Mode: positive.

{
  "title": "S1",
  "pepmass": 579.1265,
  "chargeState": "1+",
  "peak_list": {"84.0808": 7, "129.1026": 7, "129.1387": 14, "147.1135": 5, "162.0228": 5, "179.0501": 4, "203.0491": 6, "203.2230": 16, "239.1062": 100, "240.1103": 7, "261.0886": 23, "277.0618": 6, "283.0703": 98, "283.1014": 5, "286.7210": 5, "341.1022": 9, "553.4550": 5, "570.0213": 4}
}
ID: No annotation. Elutes at 40 s.

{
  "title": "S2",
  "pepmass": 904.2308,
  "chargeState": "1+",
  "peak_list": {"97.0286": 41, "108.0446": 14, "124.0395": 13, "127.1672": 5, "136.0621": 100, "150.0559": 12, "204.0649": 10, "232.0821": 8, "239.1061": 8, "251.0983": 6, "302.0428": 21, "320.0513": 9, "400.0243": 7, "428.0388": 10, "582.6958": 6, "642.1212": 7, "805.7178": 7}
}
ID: Not annotated. Elutes at 65 s.

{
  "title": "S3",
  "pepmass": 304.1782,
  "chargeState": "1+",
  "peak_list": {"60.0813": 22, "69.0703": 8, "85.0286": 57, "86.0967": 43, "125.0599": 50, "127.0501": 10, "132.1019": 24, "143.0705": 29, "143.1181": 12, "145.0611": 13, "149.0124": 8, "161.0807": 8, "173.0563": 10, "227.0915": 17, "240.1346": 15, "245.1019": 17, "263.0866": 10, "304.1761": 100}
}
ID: Unknown. Elutes at 86 s.

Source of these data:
Species: Mus musculus
MS platform: Q Exactive
Preparation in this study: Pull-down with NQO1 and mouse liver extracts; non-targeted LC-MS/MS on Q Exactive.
Material: liver extract
Title: Functional Metabolomics - NQO1 substrate screen
Accession: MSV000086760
